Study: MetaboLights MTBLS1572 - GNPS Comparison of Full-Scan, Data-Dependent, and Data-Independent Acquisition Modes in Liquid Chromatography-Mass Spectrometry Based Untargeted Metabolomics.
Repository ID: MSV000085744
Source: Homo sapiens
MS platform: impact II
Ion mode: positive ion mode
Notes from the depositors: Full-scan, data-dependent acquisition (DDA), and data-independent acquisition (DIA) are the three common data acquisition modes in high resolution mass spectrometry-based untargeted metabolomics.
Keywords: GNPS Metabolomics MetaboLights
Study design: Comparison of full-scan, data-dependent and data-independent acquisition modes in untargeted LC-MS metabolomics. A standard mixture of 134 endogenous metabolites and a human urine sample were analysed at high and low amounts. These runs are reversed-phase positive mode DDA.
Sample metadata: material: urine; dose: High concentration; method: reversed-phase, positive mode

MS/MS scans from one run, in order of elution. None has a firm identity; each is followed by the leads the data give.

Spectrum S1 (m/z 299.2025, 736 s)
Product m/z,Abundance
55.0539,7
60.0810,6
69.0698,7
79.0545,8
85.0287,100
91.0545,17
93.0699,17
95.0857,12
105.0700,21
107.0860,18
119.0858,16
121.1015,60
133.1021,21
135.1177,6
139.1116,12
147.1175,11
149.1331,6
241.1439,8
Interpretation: Tentative composition C20H27O2+. (p = 0.84).
Candidates, with the chance of each: hydroxyretinoate, CC(C=CC1=C(C)C(O)CCC1(C)C)=CC=CC(C)=CC(=O)O as [M+H-H2O]+, p=5% | 3,4-didehydroretinoic acid, CC(C=CC1=C(C)C=CCC1(C)C)=CC=CC(C)=CC(=O)O as [M+H]+, p=3% | 18-hydroxyretinoate, CC(C=CC1=C(CO)CCCC1(C)C)=CC=CC(C)=CC(=O)O as [M+H-H2O]+, p=3% | not listed, p=89%
Peaks: 55.0539 C4H7+ | 69.0698 C5H9+ | 79.0545 C6H7+ | 85.0287 C4H5O2+ | 91.0545 C7H7+ | 93.0699 C7H9+ | 95.0857 C7H11+ | 105.0700 C8H9+ (C12H18O2 lost) | 107.0860 C8H11+ (C12H16O2 lost) | 119.0858 C9H11+ (C11H16O2 lost) | 121.1015 C9H13+ (C11H14O2 lost) | 133.1021 C10H13+ (C10H14O2 lost) | 135.1177 C10H15+ (C10H12O2 lost) | 139.1116 C9H15O+ (C11H12O lost) | 147.1175 C11H15+ (C9H12O2 lost) | 149.1331 C11H17+ (C9H10O2 lost)

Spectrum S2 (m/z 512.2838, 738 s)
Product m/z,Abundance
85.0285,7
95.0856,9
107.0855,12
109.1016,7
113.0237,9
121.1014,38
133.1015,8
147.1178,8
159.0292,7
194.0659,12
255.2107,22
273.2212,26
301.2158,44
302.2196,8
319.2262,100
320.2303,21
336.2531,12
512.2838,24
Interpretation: Ion C26H42NO9+, likely [M+NH4]+ of C26H38O9; structure open. (p = 0.88).
Peaks: 85.0285 C4H5O2+ | 95.0856 C7H11+ | 107.0855 C8H11+ | 109.1016 C8H13+ | 113.0237 C5H5O3+ | 121.1014 C9H13+ | 133.1015 C10H13+ | 147.1178 C11H15+ | 159.0292 C6H7O5+ | 194.0659 C6H12NO6+ | 255.2107 C19H27+ | 273.2212 C19H29O+ | 301.2158 C20H29O2+ | 319.2262 C20H31O3+ (C6H11NO6 lost) | 336.2531 C20H34NO3+ (C6H8O6 lost) | 512.2838 C26H42NO9+ precursor

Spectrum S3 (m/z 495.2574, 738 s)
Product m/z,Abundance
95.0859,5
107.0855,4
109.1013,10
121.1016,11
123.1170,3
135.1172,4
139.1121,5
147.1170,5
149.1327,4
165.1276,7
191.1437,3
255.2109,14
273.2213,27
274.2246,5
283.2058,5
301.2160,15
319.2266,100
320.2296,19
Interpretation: Tentative composition C26H39O9+. (p = 0.62).
Candidates for C26H38O9 [M+H]+, with the chance of each: CC12CCC3C(CCC4C(C)(C(=O)OC5OC(C(=O)O)C(O)C(O)C5O)CCCC34C)(CC1=O)C2 (in silico), p=11% | not listed, p=89%
Peaks: 95.0859 C7H11+ | 109.1013 C8H13+ | 121.1016 C9H13+ | 139.1121 C9H15O+ | 147.1170 C11H15+ | 165.1276 C11H17O+ | 255.2109 C19H27+ | 273.2213 C19H29O+ | 283.2058 C20H27O+ | 301.2160 C20H29O2+ (C6H10O7 lost) | 319.2266 C20H31O3+ (C6H8O6 lost)

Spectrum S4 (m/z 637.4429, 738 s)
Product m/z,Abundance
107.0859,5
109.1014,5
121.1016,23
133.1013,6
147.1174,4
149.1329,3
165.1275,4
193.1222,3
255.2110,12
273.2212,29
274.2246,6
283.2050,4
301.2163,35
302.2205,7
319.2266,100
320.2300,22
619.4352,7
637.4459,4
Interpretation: Tentative composition C40H61O6+. This scan alone may not settle the call. (p = 0.76).
Peaks: 107.0859 C8H11+ | 109.1014 C8H13+ | 121.1016 C9H13+ | 133.1013 C10H13+ | 165.1275 C11H17O+ | 255.2110 C19H27+ | 273.2212 C19H29O+ | 301.2163 C20H29O2+ | 319.2266 C20H31O3+ | 619.4352 C40H59O5+ (H2O lost) | 637.4459 C40H61O6+ precursor

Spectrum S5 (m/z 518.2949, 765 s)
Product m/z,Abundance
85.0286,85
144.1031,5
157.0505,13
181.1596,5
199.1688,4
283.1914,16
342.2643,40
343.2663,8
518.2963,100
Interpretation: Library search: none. Candidate ion formulas, none certain: C29H44NO5S+ (score 0.16, explains 100%). Mass differences fit C6H8O6 to 342.2643.

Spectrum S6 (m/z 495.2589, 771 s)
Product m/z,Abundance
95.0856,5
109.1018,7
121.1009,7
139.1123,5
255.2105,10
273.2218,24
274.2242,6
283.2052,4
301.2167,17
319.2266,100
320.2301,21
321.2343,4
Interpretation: Tentative composition C26H39O9+. (p = 0.62).
Candidates for C26H38O9 [M+H]+, with the chance of each: CC12CCC3C(CCC4C(C)(C(=O)OC5OC(C(=O)O)C(O)C(O)C5O)CCCC34C)(CC1=O)C2 (in silico), p=11% | not listed, p=89%
Peaks: 95.0856 C7H11+ | 109.1018 C8H13+ | 121.1009 C9H13+ | 139.1123 C9H15O+ | 255.2105 C19H27+ | 273.2218 C19H29O+ | 283.2052 C20H27O+ | 301.2167 C20H29O2+ (C6H10O7 lost) | 319.2266 C20H31O3+ (C6H8O6 lost)

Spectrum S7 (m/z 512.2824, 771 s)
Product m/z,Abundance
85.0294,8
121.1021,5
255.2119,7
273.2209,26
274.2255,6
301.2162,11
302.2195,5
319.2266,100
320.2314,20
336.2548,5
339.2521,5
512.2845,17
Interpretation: Ion C26H42NO9+, likely [M+NH4]+ of C26H38O9; structure open. (p = 0.85).
Peaks: 85.0294 C4H5O2+ | 121.1021 C9H13+ | 255.2119 C19H27+ | 273.2209 C19H29O+ | 301.2162 C20H29O2+ | 319.2266 C20H31O3+ (C6H11NO6 lost) | 336.2548 C20H34NO3+ (C6H8O6 lost) | 339.2521 C20H35O4+ (C6H7NO5 lost) | 512.2845 C26H42NO9+ precursor

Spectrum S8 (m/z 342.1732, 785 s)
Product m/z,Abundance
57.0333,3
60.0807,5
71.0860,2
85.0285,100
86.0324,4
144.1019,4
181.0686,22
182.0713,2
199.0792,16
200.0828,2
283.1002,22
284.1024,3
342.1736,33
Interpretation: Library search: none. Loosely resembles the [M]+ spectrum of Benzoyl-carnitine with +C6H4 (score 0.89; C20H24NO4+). Candidate ion formulas, none certain: C17H28NO4S+ (score 0.25, explains 88%). Mass differences fit C3H9N to 283.1002. By mass alone: 60.0807 C3H10N+.
